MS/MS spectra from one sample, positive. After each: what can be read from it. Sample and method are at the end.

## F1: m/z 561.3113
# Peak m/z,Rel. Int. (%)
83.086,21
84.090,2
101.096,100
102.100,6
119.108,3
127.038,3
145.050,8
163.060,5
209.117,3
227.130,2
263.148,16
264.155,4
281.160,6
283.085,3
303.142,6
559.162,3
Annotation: Low-mass fragments fit 163.060 C6H11O5+, 145.050 C6H9O4+, 101.096 C6H13O+. Elutes at 0.8 min.

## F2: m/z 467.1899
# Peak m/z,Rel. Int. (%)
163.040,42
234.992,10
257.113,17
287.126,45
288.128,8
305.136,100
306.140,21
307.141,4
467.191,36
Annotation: Neutral losses: C6H10O5 to 305.136, C6H12O6 to 287.126. Elutes at 2.6 min.

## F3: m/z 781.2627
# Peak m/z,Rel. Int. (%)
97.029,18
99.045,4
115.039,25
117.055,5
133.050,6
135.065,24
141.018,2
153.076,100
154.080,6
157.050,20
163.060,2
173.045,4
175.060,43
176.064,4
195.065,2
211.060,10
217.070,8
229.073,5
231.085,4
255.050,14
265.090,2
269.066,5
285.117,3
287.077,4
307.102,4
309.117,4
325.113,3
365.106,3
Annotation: Tentative composition C29H49O24+. Estimated probability 0.55. Elutes at 0.4 min.
Annotated peaks: 97.029: C5H5O2+; 99.045: C5H7O2+; 115.039: C5H7O3+; 117.055: C5H9O3+; 133.050: C5H9O4+; 135.065: C5H11O4+; 153.076: C5H13O5+; 157.050: C7H9O4+; 173.045: C7H9O5+; 175.060: C7H11O5+; 211.060: C10H11O5+; 217.070: C9H13O6+; 255.050: C11H11O7+; 269.066: C12H13O7+; 309.117: C12H21O9+

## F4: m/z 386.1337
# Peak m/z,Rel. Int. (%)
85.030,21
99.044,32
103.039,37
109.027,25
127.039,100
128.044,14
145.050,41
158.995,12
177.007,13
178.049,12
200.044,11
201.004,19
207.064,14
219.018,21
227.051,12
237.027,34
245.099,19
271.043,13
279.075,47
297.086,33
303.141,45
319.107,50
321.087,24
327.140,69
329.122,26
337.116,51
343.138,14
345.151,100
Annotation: Low-mass fragments fit 103.039 C4H7O3+, 99.044 C5H7O2+. Elutes at 2.8 min.

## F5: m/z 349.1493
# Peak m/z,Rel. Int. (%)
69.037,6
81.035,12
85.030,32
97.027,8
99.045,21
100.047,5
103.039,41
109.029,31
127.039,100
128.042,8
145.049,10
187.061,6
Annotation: Low-mass fragments fit 127.039 C6H7O3+, 109.029 C6H5O2+, 103.039 C4H7O3+. Elutes at 2.7 min.

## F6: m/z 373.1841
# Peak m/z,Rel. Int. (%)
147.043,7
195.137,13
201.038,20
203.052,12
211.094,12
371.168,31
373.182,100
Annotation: Likely formula C16H30O8 ([M+Na]+, ion C16H30NaO8+). Likely class: Fatty Acyls. Estimated probability 0.95. Elutes at 2.2 min.
Annotated peaks: 147.043: C9H7O2+; 201.038: C6H10NaO6+; 203.052: C6H12NaO6+; 211.094: C9H16NaO4+; 373.182: C16H30NaO8+ precursor

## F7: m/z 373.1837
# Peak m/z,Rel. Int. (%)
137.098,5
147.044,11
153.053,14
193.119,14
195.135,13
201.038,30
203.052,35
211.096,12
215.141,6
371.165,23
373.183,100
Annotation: Likely formula C16H30O8 ([M+Na]+, ion C16H30NaO8+). Elutes at 2.3 min.

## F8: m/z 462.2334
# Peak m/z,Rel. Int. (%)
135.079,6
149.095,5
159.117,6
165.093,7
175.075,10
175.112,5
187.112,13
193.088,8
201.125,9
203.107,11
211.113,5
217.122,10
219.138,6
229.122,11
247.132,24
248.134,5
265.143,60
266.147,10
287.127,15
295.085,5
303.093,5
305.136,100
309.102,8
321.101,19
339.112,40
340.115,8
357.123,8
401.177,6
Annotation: Likely formula C21H32O10 ([M+NH4]+, ion C21H36NO10+). Much of the strong signal is not assigned to this ion. Elutes at 1.7 min.

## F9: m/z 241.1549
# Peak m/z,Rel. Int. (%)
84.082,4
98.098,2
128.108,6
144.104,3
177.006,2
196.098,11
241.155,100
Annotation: Tentative composition C12H21N2O3+. A better scan would help confirm this. Elutes at 0.4 min.

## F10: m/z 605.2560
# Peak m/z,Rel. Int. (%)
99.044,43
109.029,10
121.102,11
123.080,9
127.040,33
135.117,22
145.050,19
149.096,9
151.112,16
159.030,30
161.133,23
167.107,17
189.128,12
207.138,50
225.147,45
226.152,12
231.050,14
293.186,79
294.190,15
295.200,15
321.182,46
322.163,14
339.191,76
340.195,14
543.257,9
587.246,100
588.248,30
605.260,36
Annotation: Neutral losses: H2O to 587.246. Low-mass fragments fit 167.107 C10H15O2+, 151.112 C10H15O+, 149.096 C10H13O+, 145.050 C6H9O4+, 109.029 C6H5O2+, 99.044 C5H7O2+. Elutes at 2.9 min.

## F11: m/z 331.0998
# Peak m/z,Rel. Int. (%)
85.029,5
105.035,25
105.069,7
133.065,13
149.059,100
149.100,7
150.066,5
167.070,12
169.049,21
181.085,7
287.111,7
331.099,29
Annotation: Tentative formulas, best first: C18H19O4S+ (76% of fragment height). The first would be C18H18O4S as [M+H]+. If C18H19O4S+: peaks explained: 287.111 C17H19O2S+, 181.085 C10H13O3+, 169.049 C8H9O4+, 167.070 C9H11O3+, 149.059 C9H9O2+, 133.065 C9H9O+, 105.069 C8H9+, 85.029 C4H5O2+. Elutes at 1.1 min.

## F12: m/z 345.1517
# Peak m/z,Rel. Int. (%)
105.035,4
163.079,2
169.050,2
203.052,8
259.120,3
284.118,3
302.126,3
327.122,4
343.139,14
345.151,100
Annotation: Ion formula C14H26NaO8+; adduct and structure open. A better scan would help confirm this. Elutes at 1.0 min.

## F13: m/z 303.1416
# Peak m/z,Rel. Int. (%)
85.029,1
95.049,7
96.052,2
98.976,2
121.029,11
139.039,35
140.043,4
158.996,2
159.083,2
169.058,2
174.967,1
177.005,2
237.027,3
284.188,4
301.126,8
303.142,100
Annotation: Low-mass fragments fit 95.049 C6H7O+. Tentative formulas, best first: C12H24NaO7+ (49% of fragment height). Elutes at 0.7 min.

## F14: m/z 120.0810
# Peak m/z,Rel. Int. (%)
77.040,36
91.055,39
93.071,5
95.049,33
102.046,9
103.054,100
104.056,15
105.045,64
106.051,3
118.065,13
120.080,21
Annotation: Ion formula C8H10N+; adduct and structure open. Elutes at 0.5 min.

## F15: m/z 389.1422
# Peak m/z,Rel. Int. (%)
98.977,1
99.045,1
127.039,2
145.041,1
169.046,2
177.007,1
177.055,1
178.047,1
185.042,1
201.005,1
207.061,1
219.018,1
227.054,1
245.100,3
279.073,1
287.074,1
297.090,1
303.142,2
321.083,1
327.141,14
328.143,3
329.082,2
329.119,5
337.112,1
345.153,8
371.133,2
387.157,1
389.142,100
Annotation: Tentative composition C15H26NaO10+. Estimated probability 0.55. Elutes at 2.8 min.
Annotated peaks: 99.045: C5H7O2+; 127.039: C6H7O3+; 177.055: C10H9O3+; 185.042: C6H10NaO5+; 245.100: C9H18NaO6+; 287.074: C10H16NaO8+; 303.142: C12H24NaO7+ (loss of C3H2O3); 327.141: C14H24NaO7+ (loss of CH2O3); 337.112: C13H21O10+ (loss of C2H5Na); 389.142: C15H26NaO10+ precursor

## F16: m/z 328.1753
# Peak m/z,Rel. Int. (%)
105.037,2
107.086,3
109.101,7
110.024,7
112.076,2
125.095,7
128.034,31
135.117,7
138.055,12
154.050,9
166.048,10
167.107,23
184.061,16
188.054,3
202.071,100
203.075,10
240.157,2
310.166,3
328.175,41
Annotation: Likely formula C16H25NO6 ([M+H]+, ion C16H26NO6+). Estimated probability 0.78. Elutes at 2.8 min.
Annotated peaks: 109.101: C8H13+; 110.024: C5H4NO2+; 125.095: C8H13O+; 128.034: C5H6NO3+; 135.117: C10H15+; 138.055: C7H8NO2+; 154.050: C7H8NO3+; 167.107: C10H15O2+; 184.061: C8H10NO4+; 202.071: C8H12NO5+; 328.175: C16H26NO6+ precursor

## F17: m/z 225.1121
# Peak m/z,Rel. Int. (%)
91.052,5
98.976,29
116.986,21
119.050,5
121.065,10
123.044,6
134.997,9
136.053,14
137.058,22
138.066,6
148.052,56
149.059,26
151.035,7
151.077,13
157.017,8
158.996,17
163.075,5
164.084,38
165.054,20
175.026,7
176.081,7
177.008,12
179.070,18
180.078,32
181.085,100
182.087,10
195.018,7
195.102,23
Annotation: Likely formula C12H16O4 ([M+H]+, ion C12H17O4+). Estimated probability 0.71. Elutes at 2.8 min.
Annotated peaks: 121.065: C8H9O+; 123.044: C7H7O2+; 136.053: C8H8O2+•; 148.052: C9H8O2+•; 149.059: C9H9O2+ (loss of C3H8O2); 163.075: C10H11O2+ (loss of C2H6O2); 165.054: C9H9O3+ (loss of C3H8O); 179.070: C10H11O3+ (loss of C2H6O); 180.078: C10H12O3+•; 181.085: C10H13O3+ (loss of C2H4O); 195.102: C11H15O3+ (loss of CH2O)
Possible structures for C12H16O4 [M+H]+ (probability): 3-(3,4,5-trimethoxyphenyl)propanal, COc1cc(CCC=O)cc(OC)c1OC: 0.13; something else: 0.87

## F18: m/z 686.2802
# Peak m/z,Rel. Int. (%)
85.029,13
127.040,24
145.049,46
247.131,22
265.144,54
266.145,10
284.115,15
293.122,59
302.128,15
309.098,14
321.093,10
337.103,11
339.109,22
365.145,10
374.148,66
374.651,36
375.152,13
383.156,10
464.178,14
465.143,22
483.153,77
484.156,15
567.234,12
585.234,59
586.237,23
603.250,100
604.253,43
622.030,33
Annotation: Low-mass fragments fit 145.049 C6H9O4+, 85.029 C4H5O2+. Elutes at 1.6 min.

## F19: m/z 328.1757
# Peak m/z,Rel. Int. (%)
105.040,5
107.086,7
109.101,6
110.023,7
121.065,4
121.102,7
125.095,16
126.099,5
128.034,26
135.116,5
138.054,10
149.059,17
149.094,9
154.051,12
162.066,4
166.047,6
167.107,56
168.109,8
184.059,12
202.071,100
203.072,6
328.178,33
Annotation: Likely formula C16H25NO6 ([M+H]+, ion C16H26NO6+). Estimated probability 0.76. Elutes at 2.9 min.
Annotated peaks: 107.086: C8H11+; 109.101: C8H13+; 110.023: C5H4NO2+; 121.102: C9H13+; 128.034: C5H6NO3+; 135.116: C10H15+; 138.054: C7H8NO2+; 149.059: C9H9O2+; 167.107: C10H15O2+; 202.071: C8H12NO5+; 328.178: C16H26NO6+ precursor

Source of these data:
Source given for the study: food metagenome
Acquired on: maXis
Preparation in this study: Standard ethanol extraction; C18 reversed-phase UHPLC; Bruker maXis Impact Q-TOF, positive polarity LC-MS/MS.
Extract: ethanol
Material: lemon peel
Method: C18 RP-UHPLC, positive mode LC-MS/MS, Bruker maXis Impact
Data set: GFOP - Food - Plate2 fruit vegetable
